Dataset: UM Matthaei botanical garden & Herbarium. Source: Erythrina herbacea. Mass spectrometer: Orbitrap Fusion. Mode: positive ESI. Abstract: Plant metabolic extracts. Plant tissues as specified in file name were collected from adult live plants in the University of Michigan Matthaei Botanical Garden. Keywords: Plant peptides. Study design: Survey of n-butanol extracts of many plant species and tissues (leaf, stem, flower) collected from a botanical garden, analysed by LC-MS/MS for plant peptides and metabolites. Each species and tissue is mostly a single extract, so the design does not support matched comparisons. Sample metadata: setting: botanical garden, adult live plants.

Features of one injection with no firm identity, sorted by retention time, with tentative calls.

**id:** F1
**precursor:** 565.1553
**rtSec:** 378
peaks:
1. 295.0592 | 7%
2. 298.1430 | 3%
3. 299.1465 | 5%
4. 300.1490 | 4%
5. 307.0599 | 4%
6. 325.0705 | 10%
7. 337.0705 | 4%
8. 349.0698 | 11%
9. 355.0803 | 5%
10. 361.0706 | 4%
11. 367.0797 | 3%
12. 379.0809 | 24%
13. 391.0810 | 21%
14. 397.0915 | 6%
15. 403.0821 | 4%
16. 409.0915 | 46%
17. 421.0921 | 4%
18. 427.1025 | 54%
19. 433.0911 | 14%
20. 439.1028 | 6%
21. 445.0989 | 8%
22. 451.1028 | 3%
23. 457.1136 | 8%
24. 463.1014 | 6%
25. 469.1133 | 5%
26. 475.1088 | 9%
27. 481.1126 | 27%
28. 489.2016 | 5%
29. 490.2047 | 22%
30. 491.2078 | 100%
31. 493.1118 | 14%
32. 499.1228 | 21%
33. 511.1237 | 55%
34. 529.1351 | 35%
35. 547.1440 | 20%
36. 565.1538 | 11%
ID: The ion is C26H29O14+.

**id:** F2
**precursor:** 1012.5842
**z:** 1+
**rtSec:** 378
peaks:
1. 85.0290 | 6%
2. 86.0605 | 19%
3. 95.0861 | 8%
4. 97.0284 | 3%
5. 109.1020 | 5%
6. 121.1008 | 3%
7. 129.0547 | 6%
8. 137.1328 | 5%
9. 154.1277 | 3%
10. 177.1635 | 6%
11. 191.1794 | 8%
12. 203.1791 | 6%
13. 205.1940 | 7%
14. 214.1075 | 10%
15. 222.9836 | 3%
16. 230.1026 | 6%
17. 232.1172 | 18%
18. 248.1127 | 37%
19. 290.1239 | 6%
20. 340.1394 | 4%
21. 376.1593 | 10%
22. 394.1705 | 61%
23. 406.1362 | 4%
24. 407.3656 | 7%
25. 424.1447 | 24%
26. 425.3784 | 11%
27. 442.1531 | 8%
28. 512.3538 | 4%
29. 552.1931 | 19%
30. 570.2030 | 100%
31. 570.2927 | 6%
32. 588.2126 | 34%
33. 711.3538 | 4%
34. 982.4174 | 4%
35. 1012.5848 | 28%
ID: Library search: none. No confident formula. Fragments with one fitting formula: 137.1328 C10H17+, 129.0547 C6H9O3+, 95.0861 C7H11+, 86.0605 C4H8NO+.

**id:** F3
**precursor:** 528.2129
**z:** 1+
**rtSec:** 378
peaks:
1. 130.0651 | 5% C9H8N+
2. 137.0644 | 1%
3. 146.0604 | 1%
4. 159.0919 | 3% C10H11N2+
5. 185.0711 | 2% C11H9N2O+
6. 188.0706 | 3% C11H10NO2+
7. 231.0752 | 1%
8. 239.1062 | 5% C16H15O2+
9. 246.1001 | 1%
10. 264.1015 | 3% C17H14NO2+
11. 265.0856 | 2% C17H13O3+
12. 265.1101 | 2%
13. 266.1172 | 18% C17H16NO2+
14. 267.1239 | 2% C14H19O5+
15. 269.1184 | 1%
16. 273.1657 | 1%
17. 281.1170 | 11% C18H17O3+
18. 282.1129 | 1%
19. 283.1190 | 2%
20. 292.0972 | 5% C18H14NO3+
21. 296.1280 | 14% C18H18NO3+
22. 298.1437 | 34% C18H20NO3+
23. 300.1237 | 1%
24. 309.1154 | 1%
25. 314.1395 | 6% C18H20NO4+
26. 324.1230 | 15% C19H18NO4+
27. 326.1380 | 1% C19H20NO4+
28. 342.1330 | 2% C19H20NO5+
29. 353.1484 | 1%
30. 356.2344 | 2%
31. 381.1454 | 1%
32. 470.1726 | 2%
33. 482.2056 | 2%
34. 496.1855 | 2%
35. 528.2129 | 100% C30H30N3O6+ (precursor)
ID: Tentative composition C30H30N3O6+. Confidence 0.77.

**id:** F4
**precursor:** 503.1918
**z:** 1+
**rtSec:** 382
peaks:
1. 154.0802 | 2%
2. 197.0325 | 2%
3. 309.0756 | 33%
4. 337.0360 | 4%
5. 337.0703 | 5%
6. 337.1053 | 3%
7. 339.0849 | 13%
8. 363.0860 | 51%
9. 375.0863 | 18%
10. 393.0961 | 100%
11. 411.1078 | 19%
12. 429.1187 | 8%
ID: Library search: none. Formula candidates: C27H27N4O6+ (81% of fragment height).

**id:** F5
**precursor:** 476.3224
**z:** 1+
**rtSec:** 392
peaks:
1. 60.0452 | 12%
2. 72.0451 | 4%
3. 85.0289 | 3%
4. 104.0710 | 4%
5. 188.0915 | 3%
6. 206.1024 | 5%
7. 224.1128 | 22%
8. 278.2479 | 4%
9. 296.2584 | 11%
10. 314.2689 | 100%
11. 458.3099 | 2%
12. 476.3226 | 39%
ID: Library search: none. Formula candidates: C24H46NO8+ (74% of fragment height). The first would be C24H45NO8 as [M+H]+. If C24H46NO8+: fragment formulas: 314.2689 C18H36NO3+, 296.2584 C18H34NO2+, 224.1128 C8H18NO6+, 206.1024 C8H16NO5+, 72.0451 C3H6NO+, 60.0452 C2H6NO+.

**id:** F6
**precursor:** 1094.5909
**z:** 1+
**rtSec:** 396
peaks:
1. 126.0551 | 99% C6H8NO2+
2. 144.0656 | 56% C6H10NO3+
3. 186.0761 | 100% C8H12NO4+
4. 407.3672 | 4% C30H47+
ID: Tentative composition C56H88NO20+. Another ion of the same compound would help confirm this. Confidence 0.60.

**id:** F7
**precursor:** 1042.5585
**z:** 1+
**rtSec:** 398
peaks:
1. 74.0245 | 3%
2. 85.0289 | 23% C4H5O2+
3. 88.0400 | 16% C3H6NO2+
4. 109.1019 | 3%
5. 111.0444 | 11% C6H7O2+
6. 116.0345 | 9% C4H6NO3+
7. 123.1170 | 3%
8. 129.0546 | 5% C6H9O3+
9. 134.0447 | 13% C4H8NO4+
10. 137.1327 | 5% C10H17+
11. 158.0450 | 10% C6H8NO4+
12. 171.0653 | 16% C8H11O4+
13. 177.1637 | 4% C13H21+
14. 189.0759 | 28% C8H13O5+
15. 191.1797 | 4% C14H23+
16. 200.0552 | 14% C8H10NO5+
17. 205.1956 | 7% C15H25+
18. 216.0867 | 4% C9H14NO5+
19. 226.0729 | 3%
20. 244.0816 | 13% C10H14NO6+
21. 245.0660 | 4%
22. 256.0450 | 7% C10H10NO7+
23. 262.0921 | 100% C10H16NO7+
24. 292.0662 | 6% C10H14NO9+
25. 333.1186 | 10% C14H21O9+
26. 337.0719 | 5% C19H13O6+
27. 337.1063 | 4%
28. 406.1336 | 3%
29. 407.3652 | 4%
30. 424.1452 | 26% C16H26NO12+
31. 425.3761 | 9%
32. 438.1246 | 3%
33. 600.1757 | 14%
34. 618.1846 | 3%
35. 670.5206 | 3%
36. 746.2772 | 4%
ID: Likely formula C52H83NO20 ([M+H]+, ion C52H84NO20+). Confidence 0.77.

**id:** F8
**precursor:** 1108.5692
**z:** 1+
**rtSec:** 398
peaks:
1. 126.0551 | 100% C6H8NO2+
2. 144.0655 | 56% C6H10NO3+
3. 186.0760 | 83% C8H12NO4+
4. 407.3660 | 3%
ID: Tentative composition C54H87NNaO21+. Another ion of the same compound would help confirm this. Confidence 0.80.

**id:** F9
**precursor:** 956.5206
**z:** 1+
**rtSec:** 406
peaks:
1. 71.0498 | 3%
2. 81.0705 | 4% C6H9+
3. 85.0289 | 18% C4H5O2+
4. 95.0861 | 10% C7H11+
5. 109.1014 | 5% C8H13+
6. 111.0445 | 5% C6H7O2+
7. 123.1170 | 5% C9H15+
8. 129.0547 | 10% C6H9O3+
9. 137.1320 | 3%
10. 141.0183 | 22% C6H5O4+
11. 147.0649 | 4% C6H11O4+
12. 149.1335 | 4%
13. 151.1482 | 4%
14. 159.0288 | 14% C6H7O5+
15. 161.1326 | 4% C12H17+
16. 163.1479 | 7% C12H19+
17. 177.1638 | 12% C13H21+
18. 189.1637 | 8% C14H21+
19. 191.1797 | 7% C14H23+
20. 201.1640 | 4%
21. 203.1791 | 5% C15H23+
22. 217.1939 | 3%
23. 245.1894 | 12% C17H25O+
24. 255.2102 | 9% C19H27+
25. 267.2115 | 5% C20H27+
26. 269.2263 | 7% C20H29+
27. 271.2052 | 9% C19H27O+
28. 273.2216 | 14% C19H29O+
29. 285.2226 | 3%
30. 311.2735 | 3%
31. 317.0499 | 7% C12H13O10+
32. 405.3517 | 43% C30H45+
33. 419.3282 | 4%
34. 423.3620 | 100% C30H47O+
35. 437.3423 | 6% C30H45O2+
36. 747.6956 | 3%
ID: Tentatively CC1OC(OC2C(OC3C(OC4CCC5(C)C(CCC6(C)C5C=CC5=C7CC(C)(C)CC(O)C7(C)CCC56C)C4(C)C)OC(C(=O)O)C(O)C3O)OC(C(=O)O)C(O)C2O)C(O)C(O)C1O or a related isomer (C48H74O18, [M+NH4]+). Class: Prenol lipids. Confidence 0.51.
Ranked candidates for C48H74O18 [M+NH4]+: 0.14 CC1OC(OC2C(OC3C(OC4CCC5(C)C(CCC6(C)C5C=CC5=C7CC(C)(C)CC(O)C7(C)CCC56C)C4(C)C)OC(C(=O)O)C(O)C3O)OC(C(=O)O)C(O)C2O)C(O)C(O)C1O; 0.07 CC1OC(OC2C(OC3C(OC4CCC5(C)C(CCC6(C)C5C=CC5=C7CC(C)(C)C(O)CC7(C)CCC56C)C4(C)C)OC(C(=O)O)C(O)C3O)OC(C(=O)O)C(O)C2O)C(O)C(O)C1O; 0.79 other

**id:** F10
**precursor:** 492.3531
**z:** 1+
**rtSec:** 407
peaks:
1. 74.0607 | 34% C3H8NO+
2. 85.0287 | 3%
3. 236.1155 | 2%
4. 294.2798 | 3%
5. 312.2890 | 24%
6. 330.3002 | 100% C19H40NO3+
7. 437.0465 | 2%
8. 474.3418 | 3%
9. 492.3536 | 94% C25H50NO8+ (precursor)
ID: Likely formula C25H49NO8 ([M+H]+, ion C25H50NO8+). Class: Fatty Acyls. Confidence 0.88.

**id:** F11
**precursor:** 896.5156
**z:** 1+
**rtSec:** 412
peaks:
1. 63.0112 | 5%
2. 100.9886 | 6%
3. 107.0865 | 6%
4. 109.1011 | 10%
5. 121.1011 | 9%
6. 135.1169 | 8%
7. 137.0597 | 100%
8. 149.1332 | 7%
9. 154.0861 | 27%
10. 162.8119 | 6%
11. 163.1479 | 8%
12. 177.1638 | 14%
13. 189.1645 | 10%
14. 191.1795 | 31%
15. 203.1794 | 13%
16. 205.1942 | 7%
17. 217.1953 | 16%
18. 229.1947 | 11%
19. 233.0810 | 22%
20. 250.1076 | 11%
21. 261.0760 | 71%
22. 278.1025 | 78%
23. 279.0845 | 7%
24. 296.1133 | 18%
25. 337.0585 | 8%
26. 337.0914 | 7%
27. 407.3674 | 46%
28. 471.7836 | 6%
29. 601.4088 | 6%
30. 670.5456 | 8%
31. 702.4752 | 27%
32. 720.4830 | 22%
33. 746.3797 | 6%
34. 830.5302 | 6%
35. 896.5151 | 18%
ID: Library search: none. No confident formula. Fragments with one fitting formula: 163.1479 C12H19+, 154.0861 C8H12NO2+, 137.0597 C8H9O2+, 135.1169 C10H15+, 121.1011 C9H13+, 109.1011 C8H13+.

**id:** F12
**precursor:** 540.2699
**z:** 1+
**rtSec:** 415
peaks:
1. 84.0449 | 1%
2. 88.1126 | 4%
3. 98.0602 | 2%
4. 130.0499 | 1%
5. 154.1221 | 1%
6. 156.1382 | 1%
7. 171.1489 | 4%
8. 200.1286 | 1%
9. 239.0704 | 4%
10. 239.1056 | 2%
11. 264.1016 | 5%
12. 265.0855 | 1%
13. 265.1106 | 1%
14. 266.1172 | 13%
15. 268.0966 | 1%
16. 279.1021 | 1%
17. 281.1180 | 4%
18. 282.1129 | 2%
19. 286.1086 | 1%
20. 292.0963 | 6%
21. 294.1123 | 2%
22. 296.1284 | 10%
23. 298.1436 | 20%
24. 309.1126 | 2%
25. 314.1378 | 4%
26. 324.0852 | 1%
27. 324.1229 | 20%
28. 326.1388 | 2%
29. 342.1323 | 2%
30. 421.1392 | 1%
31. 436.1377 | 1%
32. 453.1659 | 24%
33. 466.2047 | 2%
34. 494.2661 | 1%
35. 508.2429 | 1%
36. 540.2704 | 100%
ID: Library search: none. Formula candidates: C29H38N3O7+ (89% of fragment height). The first would be C29H37N3O7 as [M+H]+. If C29H38N3O7+: main product ions: 494.2661 C28H36N3O5+, 453.1659 C24H25N2O7+, 326.1388 C19H20NO4+, 324.1229 C19H18NO4+, 309.1126 C19H17O4+, 298.1436 C18H20NO3+, 296.1284 C18H18NO3+, 294.1123 C18H16NO3+, 292.0963 C18H14NO3+, 282.1129 C17H16NO3+, 281.1180 C18H17O3+, 279.1021 C18H15O3+, 268.0966 C16H14NO3+, 266.1172 C17H16NO2+, 265.0855 C17H13O3+, 264.1016 C17H14NO2+, 239.0704 C15H11O3+, 200.1286 C10H18NO3+, 171.1489 C9H19N2O+, 154.1221 C9H16NO+, 130.0499 C5H8NO3+, 98.0602 C5H8NO+, 88.1126 C5H14N+, 84.0449 C4H6NO+.

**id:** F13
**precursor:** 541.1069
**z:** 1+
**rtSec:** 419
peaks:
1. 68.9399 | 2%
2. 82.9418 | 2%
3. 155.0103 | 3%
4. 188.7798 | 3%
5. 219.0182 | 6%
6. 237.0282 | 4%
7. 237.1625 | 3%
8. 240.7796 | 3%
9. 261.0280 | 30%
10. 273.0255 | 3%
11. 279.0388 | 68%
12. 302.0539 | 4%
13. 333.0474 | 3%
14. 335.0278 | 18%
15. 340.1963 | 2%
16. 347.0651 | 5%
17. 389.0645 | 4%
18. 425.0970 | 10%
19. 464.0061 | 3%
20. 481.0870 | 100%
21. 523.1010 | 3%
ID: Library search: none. No confident formula. Neutral losses: C2H4O2 to 481.0870.

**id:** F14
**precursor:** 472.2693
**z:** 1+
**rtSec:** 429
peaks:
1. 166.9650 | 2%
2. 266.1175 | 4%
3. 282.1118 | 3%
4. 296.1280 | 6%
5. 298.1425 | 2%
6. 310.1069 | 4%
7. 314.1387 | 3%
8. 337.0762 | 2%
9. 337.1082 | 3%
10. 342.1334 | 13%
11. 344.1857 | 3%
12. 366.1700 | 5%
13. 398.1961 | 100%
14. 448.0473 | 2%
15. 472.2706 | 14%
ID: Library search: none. Formula candidates: C27H38NO6+ (52% of fragment height). If C27H38NO6+: main product ions: 398.1961 C23H28NO5+, 342.1334 C19H20NO5+, 296.1280 C18H18NO3+, 266.1175 C17H16NO2+.

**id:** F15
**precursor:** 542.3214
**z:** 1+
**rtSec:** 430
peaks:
1. 82.9185 | 2%
2. 86.0970 | 12% C5H12N+
3. 104.1074 | 100% C5H14NO+
4. 146.9818 | 13% C2H5NaO4P+
5. 337.0759 | 3%
6. 337.2726 | 4%
7. 439.2166 | 2%
8. 483.2486 | 98% C23H41NaO7P+ (C3H9N lost)
9. 488.9279 | 2%
10. 542.3206 | 21% C26H50NNaO7P+ (precursor)
ID: Likely formula C26H50NO7P ([M+Na]+, ion C26H50NNaO7P+). Confidence 0.95.
